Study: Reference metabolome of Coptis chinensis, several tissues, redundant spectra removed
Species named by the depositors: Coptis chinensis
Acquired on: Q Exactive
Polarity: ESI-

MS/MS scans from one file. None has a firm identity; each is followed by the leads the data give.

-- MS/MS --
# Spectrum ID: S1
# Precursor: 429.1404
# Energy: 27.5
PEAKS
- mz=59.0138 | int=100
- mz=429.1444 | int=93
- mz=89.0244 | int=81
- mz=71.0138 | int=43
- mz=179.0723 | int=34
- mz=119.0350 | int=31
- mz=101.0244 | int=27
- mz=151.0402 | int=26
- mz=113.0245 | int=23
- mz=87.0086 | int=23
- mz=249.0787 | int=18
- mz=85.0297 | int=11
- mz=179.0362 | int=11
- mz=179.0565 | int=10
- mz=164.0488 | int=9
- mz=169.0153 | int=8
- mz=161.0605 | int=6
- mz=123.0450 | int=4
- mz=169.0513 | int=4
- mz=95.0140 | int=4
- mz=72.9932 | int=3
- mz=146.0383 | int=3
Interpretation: Low-mass fragments fit 113.0245 C5H5O3-, 101.0244 C4H5O3-, 89.0244 C3H5O3-, 87.0086 C3H3O3-, 85.0297 C4H5O2-, 71.0138 C3H3O2-, 59.0138 C2H3O2-.

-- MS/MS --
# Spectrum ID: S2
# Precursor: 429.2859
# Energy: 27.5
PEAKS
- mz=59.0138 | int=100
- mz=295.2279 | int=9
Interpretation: Best ion formula, uncertain: C23H41O7-.
Peaks:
  295.2279 C18H31O3-
  59.0138 C2H3O2-

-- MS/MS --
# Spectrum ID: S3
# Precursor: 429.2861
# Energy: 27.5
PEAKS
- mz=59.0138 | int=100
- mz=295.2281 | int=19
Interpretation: Best ion formula, uncertain: C23H41O7-.
Peaks:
  295.2281 C18H31O3-
  59.0138 C2H3O2-

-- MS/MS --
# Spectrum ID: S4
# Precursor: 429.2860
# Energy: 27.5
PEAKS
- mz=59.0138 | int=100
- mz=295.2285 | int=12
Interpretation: Ion C23H41O7-, likely [M-H]- of C23H42O7; structure open. Class: Fatty Acyls.
Peaks:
  295.2285 C18H31O3-
  59.0138 C2H3O2-

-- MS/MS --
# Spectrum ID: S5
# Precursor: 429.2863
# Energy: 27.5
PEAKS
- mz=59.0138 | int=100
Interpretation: Best ion formula, uncertain: C23H41O7-.
Peaks:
  59.0138 C2H3O2-

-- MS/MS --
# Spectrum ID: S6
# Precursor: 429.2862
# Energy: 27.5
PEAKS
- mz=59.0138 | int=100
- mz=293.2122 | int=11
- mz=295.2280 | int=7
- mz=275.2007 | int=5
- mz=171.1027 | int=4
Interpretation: Best ion formula, uncertain: C23H41O7-.
Peaks:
  295.2280 C18H31O3-
  293.2122 C18H29O3-
  59.0138 C2H3O2-

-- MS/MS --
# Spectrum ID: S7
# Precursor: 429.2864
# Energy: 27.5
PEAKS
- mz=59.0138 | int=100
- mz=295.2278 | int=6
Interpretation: Ion C23H41O7-, likely [M-H]- of C23H42O7; structure open. Class: Fatty Acyls.
Peaks:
  295.2278 C18H31O3-
  59.0138 C2H3O2-

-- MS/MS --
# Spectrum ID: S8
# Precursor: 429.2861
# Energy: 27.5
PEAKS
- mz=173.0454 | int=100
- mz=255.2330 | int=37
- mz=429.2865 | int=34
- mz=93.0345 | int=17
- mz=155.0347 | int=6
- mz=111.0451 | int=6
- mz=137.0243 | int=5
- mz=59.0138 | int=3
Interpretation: Best ion formula, uncertain: C23H41O7-.
Peaks:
  429.2865 C23H41O7- precursor
  255.2330 C16H31O2-
  173.0454 C7H9O5-
  155.0347 C7H7O4-
  137.0243 C7H5O3-
  111.0451 C6H7O2-
  93.0345 C6H5O-

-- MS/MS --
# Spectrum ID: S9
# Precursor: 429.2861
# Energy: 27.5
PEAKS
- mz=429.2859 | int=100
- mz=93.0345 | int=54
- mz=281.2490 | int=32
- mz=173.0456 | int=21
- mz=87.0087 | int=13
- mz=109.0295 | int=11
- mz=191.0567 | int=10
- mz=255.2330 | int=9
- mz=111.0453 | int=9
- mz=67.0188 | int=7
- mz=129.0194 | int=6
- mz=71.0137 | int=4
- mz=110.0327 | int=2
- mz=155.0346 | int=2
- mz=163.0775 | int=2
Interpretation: Best ion formula, uncertain: C23H41O7-.
Peaks:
  429.2859 C23H41O7- precursor
  281.2490 C18H33O2-
  255.2330 C16H31O2-
  191.0567 C7H11O6-
  173.0456 C7H9O5-
  129.0194 C5H5O4-
  111.0453 C6H7O2-
  109.0295 C6H5O2-
  93.0345 C6H5O-
  87.0087 C3H3O3-
  71.0137 C3H3O2-
  67.0188 C4H3O-

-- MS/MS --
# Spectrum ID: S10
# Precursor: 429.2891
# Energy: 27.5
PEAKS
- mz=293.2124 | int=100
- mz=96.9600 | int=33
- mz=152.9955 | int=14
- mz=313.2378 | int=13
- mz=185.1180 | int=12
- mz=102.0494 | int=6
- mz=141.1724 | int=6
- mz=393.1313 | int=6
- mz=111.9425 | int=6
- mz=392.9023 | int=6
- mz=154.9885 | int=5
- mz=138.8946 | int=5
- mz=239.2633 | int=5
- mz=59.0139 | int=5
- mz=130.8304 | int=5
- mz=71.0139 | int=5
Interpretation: Low-mass fragments fit 71.0139 C3H3O2-, 59.0139 C2H3O2-.

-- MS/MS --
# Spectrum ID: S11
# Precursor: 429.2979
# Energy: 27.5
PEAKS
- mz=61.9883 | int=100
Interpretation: Ranked ion formulas (unconfirmed): C22H41N2O6- (score 0.11, explains 77%).

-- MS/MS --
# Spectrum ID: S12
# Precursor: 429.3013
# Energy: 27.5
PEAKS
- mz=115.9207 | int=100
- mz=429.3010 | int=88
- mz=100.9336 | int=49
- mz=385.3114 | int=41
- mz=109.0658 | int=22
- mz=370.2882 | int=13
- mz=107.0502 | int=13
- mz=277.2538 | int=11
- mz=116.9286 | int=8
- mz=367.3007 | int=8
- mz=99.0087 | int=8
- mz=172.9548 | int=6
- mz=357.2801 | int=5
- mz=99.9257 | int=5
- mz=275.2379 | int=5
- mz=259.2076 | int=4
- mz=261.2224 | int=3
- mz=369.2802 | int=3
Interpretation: Ion C27H41O4-, likely [M-H]- of C27H42O4; structure open.

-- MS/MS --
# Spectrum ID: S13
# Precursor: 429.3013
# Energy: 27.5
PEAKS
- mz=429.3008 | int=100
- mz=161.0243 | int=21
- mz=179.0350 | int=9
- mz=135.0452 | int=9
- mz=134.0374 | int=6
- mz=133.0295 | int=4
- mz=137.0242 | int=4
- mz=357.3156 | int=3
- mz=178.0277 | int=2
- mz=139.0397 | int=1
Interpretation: [M-H]- of C27H42O4; probably CCCCCCCCC=CCCCCCCCCOC(=O)C=Cc1ccc(O)c(O)c1 or a near isomer. Class: Cinnamic acids and derivatives.
Structure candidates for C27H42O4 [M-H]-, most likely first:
  0.76 CCCCCCCCC=CCCCCCCCCOC(=O)C=Cc1ccc(O)c(O)c1
  0.24 not listed
Peaks:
  429.3008 C27H41O4- precursor
  357.3156 C25H41O- (loss of C2O3)
  179.0350 C9H7O4-
  161.0243 C9H5O3-
  137.0242 C7H5O3-
  135.0452 C8H7O2-
  134.0374 C8H6O2-•
  133.0295 C8H5O2-

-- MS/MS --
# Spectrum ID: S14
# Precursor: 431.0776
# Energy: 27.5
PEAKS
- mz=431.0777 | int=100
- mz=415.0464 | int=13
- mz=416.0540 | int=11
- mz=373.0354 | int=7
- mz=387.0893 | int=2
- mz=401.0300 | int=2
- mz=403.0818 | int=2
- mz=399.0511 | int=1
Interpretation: Ion C24H15O8-, likely [M-H]- of C24H16O8; structure open.
Peaks:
  431.0777 C24H15O8- precursor
  416.0540 C23H12O8-•
  403.0818 C23H15O7- (loss of CO)
  387.0893 C23H15O6- (loss of CO2)

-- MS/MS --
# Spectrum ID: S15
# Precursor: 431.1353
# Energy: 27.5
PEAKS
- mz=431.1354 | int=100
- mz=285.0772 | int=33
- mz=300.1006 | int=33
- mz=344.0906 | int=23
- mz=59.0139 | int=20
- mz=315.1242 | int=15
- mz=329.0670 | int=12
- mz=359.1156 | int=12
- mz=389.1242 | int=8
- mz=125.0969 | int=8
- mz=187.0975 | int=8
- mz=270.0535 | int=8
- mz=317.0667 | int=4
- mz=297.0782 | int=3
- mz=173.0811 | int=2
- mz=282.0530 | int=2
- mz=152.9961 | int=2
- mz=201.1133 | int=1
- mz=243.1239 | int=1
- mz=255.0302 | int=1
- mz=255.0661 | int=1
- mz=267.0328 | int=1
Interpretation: Ion C22H23O9-, likely [M-H]- of C22H24O9; structure open.
Peaks:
  431.1354 C22H23O9- precursor
  389.1242 C20H21O8- (loss of C2H2O)
  344.0906 C18H16O7-•
  329.0670 C17H13O7-
  317.0667 C16H13O7-
  315.1242 C18H19O5-
  300.1006 C17H16O5-•
  297.0782 C17H13O5-
  285.0772 C16H13O5-
  270.0535 C15H10O5-•
  201.1133 C10H17O4-
  187.0975 C9H15O4-
  173.0811 C8H13O4-
  125.0969 C8H13O-
  59.0139 C2H3O2-

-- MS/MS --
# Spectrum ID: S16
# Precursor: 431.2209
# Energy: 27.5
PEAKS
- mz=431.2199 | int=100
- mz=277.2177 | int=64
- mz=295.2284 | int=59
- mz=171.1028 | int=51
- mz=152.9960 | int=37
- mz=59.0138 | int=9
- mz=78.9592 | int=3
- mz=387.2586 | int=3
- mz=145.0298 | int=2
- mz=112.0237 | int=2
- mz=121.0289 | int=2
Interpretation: Best ion formula, uncertain: C21H36O7P-.
Peaks:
  431.2199 C21H36O7P- precursor
  295.2284 C18H31O3-
  277.2177 C18H29O2-
  171.1028 C9H15O3-
  152.9960 C3H6O5P-
  78.9592 O3P-
  59.0138 C2H3O2-

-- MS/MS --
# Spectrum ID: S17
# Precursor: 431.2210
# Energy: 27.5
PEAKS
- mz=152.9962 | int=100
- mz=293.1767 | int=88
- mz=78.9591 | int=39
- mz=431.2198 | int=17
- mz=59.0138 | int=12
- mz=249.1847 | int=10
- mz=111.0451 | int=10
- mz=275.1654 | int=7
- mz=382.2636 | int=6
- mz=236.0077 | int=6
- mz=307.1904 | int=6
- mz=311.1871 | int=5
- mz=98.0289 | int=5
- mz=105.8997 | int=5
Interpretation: Tentatively the lipid LPA 18:3 (C21H37O7P, [M-H]-).
Peaks:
  431.2198 C21H36O7P- precursor
  307.1904 C18H27O4-
  293.1767 C17H25O4-
  275.1654 C17H23O3-
  152.9962 C3H6O5P-
  111.0451 C6H7O2-
  78.9591 O3P-
  59.0138 C2H3O2-

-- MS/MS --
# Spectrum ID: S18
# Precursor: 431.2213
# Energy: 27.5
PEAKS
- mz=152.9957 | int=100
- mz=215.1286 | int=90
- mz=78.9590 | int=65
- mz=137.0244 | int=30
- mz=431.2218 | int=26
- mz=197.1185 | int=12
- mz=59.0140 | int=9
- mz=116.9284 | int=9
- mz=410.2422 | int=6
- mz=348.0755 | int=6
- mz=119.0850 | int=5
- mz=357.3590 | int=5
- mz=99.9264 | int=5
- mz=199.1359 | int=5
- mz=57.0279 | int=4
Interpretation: Tentatively the lipid LPA 18:3 (C21H37O7P, [M-H]-).
Peaks:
  431.2218 C21H36O7P- precursor
  215.1286 C11H19O4-
  197.1185 C11H17O3-
  152.9957 C3H6O5P-
  137.0244 C7H5O3-
  78.9590 O3P-
  59.0140 C2H3O2-

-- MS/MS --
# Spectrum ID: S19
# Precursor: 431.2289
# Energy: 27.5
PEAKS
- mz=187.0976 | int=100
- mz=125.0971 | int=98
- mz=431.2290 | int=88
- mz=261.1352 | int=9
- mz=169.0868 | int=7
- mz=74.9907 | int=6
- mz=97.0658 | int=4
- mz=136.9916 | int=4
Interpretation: Best ion formula, uncertain: C21H35O9-.
Peaks:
  431.2290 C21H35O9- precursor
  261.1352 C12H21O6-
  187.0976 C9H15O4-
  169.0868 C9H13O3-
  125.0971 C8H13O-
  97.0658 C6H9O-

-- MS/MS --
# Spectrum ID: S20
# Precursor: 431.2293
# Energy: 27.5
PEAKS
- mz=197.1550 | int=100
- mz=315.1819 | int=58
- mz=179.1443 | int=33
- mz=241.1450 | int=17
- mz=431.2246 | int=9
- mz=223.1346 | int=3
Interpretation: Best ion formula, uncertain: C21H35O9-.
Peaks:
  431.2246 C21H35O9- precursor
  315.1819 C16H27O6-
  241.1450 C13H21O4-
  197.1550 C12H21O2-
  179.1443 C12H19O-

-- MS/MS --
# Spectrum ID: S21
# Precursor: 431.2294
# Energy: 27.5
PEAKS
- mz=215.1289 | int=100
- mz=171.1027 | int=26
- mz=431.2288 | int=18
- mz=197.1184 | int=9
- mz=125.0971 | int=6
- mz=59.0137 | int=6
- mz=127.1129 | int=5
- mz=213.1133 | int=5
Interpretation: Ranked ion formulas (unconfirmed): C21H35O9- (score 0.63, explains 80%); C22H31N4O5- (score 0.33, explains 86%). Assuming C21H35O9-: fragment formulas: 215.1289 C11H19O4-, 213.1133 C11H17O4-, 197.1184 C11H17O3-, 171.1027 C9H15O3-, 127.1129 C8H15O-, 125.0971 C8H13O-, 59.0137 C2H3O2-.

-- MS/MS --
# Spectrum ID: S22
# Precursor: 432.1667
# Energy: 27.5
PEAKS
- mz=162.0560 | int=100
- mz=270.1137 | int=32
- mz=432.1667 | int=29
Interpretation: Ion C22H26NO8-, likely [M-H]- of C22H27NO8; structure open. Class: Isoquinolines and derivatives.
Structure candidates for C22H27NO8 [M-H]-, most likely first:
  0.13 OCC1OC(Oc2ccc(CC3NCCc4cc(O)c(O)cc43)cc2)C(O)C(O)C1O
  0.12 OCC1OC(Oc2c(O)ccc3c2C(Cc2ccc(O)cc2)NCC3)C(O)C(O)C1O
  0.75 not listed
Peaks:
  432.1667 C22H26NO8- precursor
  270.1137 C16H16NO3-
  162.0560 C9H8NO2-
